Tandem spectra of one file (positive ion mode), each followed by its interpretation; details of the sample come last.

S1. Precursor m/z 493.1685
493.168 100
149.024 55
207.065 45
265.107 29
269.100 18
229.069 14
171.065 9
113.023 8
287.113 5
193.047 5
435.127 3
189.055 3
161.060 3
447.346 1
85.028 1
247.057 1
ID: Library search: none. Formula: undetermined. By mass alone: 171.065 C8H11O4+, 113.023 C5H5O3+. Observed at 7.2 min.

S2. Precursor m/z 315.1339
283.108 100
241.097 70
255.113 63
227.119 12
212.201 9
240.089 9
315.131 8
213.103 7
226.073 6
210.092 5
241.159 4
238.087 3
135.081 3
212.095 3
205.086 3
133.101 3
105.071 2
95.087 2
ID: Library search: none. Formula: undetermined. Observed at 7.1 min.

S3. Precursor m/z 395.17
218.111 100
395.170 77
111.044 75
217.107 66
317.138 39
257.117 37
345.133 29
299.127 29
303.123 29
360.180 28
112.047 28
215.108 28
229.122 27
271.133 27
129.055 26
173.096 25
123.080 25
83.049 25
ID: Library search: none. Formula: undetermined. By mass alone: 129.055 C6H9O3+, 123.080 C8H11O+, 111.044 C6H7O2+, 83.049 C5H7O+. Observed at 7.3 min.

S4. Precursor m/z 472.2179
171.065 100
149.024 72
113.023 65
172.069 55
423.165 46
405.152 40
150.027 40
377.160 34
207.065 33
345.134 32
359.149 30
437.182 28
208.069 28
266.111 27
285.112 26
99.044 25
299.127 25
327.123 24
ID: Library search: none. Formula: undetermined. By mass alone: 171.065 C8H11O4+, 113.023 C5H5O3+, 99.044 C5H7O2+. Observed at 7.1 min.

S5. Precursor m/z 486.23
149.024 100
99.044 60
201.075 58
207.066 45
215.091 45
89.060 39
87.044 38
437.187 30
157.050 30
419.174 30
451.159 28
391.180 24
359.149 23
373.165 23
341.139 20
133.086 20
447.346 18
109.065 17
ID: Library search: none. Formula: undetermined. By mass alone: 157.050 C7H9O4+, 133.086 C6H13O3+, 109.065 C7H9O+, 99.044 C5H7O2+, 89.060 C4H9O2+, 87.044 C4H7O2+. Often a marker: 133.086 (polyethylene glycol unit), 89.060 (polyethylene glycol unit); isomers are possible. Observed at 7.3 min.

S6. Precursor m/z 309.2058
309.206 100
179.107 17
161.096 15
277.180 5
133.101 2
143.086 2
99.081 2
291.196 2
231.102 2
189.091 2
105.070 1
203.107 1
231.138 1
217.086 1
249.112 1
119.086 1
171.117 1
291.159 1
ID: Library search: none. Formula: undetermined. By mass alone: 133.101 C10H13+, 119.086 C9H11+, 105.070 C8H9+, 99.081 C6H11O+. Observed at 7.1 min.

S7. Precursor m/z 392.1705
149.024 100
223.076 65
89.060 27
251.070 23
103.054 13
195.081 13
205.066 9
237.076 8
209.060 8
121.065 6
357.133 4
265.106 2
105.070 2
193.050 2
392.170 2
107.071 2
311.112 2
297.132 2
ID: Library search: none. Formula: undetermined. By mass alone: 121.065 C8H9O+, 103.054 C8H7+, 89.060 C4H9O2+. Often a marker: 89.060 (polyethylene glycol unit); isomers are possible. Observed at 7.2 min.

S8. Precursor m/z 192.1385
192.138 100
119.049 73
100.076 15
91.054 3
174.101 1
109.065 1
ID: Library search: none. Formula: undetermined. By mass alone: 100.076 C5H10NO+. Observed at 7.4 min.

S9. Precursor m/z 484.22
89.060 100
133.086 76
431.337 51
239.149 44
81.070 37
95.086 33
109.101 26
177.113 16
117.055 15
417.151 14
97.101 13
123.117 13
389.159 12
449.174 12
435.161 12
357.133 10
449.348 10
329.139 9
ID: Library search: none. Formula: undetermined. By mass alone: 133.086 C6H13O3+, 123.117 C9H15+, 117.055 C5H9O3+, 109.101 C8H13+, 97.101 C7H13+, 95.086 C7H11+, 89.060 C4H9O2+, 81.070 C6H9+. Often a marker: 133.086 (polyethylene glycol unit), 89.060 (polyethylene glycol unit); isomers are possible. Observed at 7.3 min.

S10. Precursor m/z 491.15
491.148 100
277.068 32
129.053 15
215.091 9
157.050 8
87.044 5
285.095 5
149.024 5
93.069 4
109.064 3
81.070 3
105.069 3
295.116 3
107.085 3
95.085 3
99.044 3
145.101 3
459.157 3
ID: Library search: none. Formula: undetermined. By mass alone: 157.050 C7H9O4+, 87.044 C4H7O2+, 81.070 C6H9+. Observed at 7.2 min.

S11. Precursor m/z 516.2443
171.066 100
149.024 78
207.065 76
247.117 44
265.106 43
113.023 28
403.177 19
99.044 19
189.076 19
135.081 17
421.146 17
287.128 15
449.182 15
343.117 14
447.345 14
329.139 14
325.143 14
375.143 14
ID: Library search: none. Formula: undetermined. By mass alone: 171.066 C8H11O4+, 135.081 C9H11O+, 113.023 C5H5O3+, 99.044 C5H7O2+. Observed at 7.1 min.

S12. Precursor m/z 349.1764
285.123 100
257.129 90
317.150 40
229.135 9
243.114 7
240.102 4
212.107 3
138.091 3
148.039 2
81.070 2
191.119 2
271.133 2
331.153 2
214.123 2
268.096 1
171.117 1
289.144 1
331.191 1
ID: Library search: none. Formula: undetermined. Observed at 7.0 min.

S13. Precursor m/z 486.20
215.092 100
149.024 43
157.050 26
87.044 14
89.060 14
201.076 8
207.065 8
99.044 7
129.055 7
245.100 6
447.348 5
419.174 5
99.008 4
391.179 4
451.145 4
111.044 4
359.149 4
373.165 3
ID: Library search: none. Formula: undetermined. By mass alone: 157.050 C7H9O4+, 129.055 C6H9O3+, 99.044 C5H7O2+, 89.060 C4H9O2+, 87.044 C4H7O2+. Observed at 7.2 min.

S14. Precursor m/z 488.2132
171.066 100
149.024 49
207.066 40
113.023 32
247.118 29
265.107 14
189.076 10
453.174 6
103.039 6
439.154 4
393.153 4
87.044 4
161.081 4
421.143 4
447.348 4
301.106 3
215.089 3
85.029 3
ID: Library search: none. Formula: undetermined. By mass alone: 171.066 C8H11O4+, 113.023 C5H5O3+, 103.039 C4H7O3+. Observed at 7.3 min.

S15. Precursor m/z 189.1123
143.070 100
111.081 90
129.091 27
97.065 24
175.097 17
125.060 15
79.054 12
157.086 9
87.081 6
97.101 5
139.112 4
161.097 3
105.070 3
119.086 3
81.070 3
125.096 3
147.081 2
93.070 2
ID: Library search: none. Formula: undetermined. By mass alone: 157.086 C8H13O3+, 143.070 C7H11O3+, 129.091 C7H13O2+, 111.081 C7H11O+, 97.101 C7H13+, 97.065 C6H9O+, 87.081 C5H11O+. Observed at 7.1 min.

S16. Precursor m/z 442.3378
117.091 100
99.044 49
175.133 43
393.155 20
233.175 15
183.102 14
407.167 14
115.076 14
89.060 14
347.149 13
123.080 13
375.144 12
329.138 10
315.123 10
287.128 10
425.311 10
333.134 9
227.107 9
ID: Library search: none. Formula: undetermined. By mass alone: 123.080 C8H11O+, 117.091 C6H13O2+, 115.076 C6H11O2+, 99.044 C5H7O2+, 89.060 C4H9O2+. Observed at 7.1 min.

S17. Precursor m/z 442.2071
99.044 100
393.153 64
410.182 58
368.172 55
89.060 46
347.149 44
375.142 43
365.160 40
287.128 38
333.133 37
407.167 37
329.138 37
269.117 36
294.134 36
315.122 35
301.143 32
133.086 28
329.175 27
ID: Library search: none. Formula: undetermined. By mass alone: 133.086 C6H13O3+, 99.044 C5H7O2+, 89.060 C4H9O2+. Often a marker: 133.086 (polyethylene glycol unit), 89.060 (polyethylene glycol unit); isomers are possible. Observed at 7.3 min.

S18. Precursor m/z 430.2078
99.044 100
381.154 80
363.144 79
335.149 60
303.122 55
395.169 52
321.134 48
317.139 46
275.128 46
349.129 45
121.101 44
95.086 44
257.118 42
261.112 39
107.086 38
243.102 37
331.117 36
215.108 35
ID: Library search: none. Formula: undetermined. By mass alone: 121.101 C9H13+, 107.086 C8H11+, 99.044 C5H7O2+, 95.086 C7H11+. Observed at 7.2 min.

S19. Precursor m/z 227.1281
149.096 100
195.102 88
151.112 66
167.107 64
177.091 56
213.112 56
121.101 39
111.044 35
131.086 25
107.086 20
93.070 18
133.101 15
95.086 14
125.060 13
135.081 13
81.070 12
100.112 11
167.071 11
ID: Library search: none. Formula: undetermined. By mass alone: 167.107 C10H15O2+, 167.071 C9H11O3+, 151.112 C10H15O+, 149.096 C10H13O+, 135.081 C9H11O+, 133.101 C10H13+, 125.060 C7H9O2+, 121.101 C9H13+, 111.044 C6H7O2+, 107.086 C8H11+, 95.086 C7H11+, 93.070 C7H9+, 81.070 C6H9+. Observed at 7.1 min.

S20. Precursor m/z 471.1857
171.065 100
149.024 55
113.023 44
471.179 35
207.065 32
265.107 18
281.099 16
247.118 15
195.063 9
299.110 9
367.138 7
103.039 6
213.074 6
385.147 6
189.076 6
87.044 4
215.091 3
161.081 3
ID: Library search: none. Formula: undetermined. By mass alone: 171.065 C8H11O4+, 113.023 C5H5O3+, 103.039 C4H7O3+. Observed at 7.2 min.

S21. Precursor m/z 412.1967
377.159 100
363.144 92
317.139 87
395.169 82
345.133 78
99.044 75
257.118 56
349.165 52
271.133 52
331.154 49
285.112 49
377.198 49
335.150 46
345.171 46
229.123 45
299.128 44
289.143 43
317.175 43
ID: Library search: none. Formula: undetermined. By mass alone: 99.044 C5H7O2+. Observed at 7.2 min.

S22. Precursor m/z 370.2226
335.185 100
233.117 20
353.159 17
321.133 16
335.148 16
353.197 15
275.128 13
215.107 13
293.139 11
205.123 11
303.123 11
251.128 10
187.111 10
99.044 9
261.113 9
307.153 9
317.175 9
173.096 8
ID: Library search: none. Formula: undetermined. By mass alone: 99.044 C5H7O2+. Observed at 7.4 min.

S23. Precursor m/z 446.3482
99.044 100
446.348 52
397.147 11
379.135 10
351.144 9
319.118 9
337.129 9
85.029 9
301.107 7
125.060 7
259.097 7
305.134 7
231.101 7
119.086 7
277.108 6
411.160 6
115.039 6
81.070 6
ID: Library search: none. Formula: undetermined. By mass alone: 125.060 C7H9O2+, 119.086 C9H11+, 115.039 C5H7O3+, 99.044 C5H7O2+, 85.029 C4H5O2+, 81.070 C6H9+. Observed at 7.1 min.

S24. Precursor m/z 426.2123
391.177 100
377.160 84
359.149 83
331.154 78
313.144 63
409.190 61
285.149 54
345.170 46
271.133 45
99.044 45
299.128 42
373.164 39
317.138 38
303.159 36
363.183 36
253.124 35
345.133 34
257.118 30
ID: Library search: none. Formula: undetermined. By mass alone: 99.044 C5H7O2+. Observed at 7.2 min.

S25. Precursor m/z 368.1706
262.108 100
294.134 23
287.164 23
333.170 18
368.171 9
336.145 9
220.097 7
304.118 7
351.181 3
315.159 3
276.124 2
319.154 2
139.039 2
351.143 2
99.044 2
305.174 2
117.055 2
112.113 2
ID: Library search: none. Formula: undetermined. Observed at 7.0 min.

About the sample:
Source given for the study: environmental samples
MS platform: Q Exactive
Preparation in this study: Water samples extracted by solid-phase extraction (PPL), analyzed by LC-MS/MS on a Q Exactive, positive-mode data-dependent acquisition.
Setting: coral reef, Moorea
Extract: solid-phase extraction (PPL)
Material: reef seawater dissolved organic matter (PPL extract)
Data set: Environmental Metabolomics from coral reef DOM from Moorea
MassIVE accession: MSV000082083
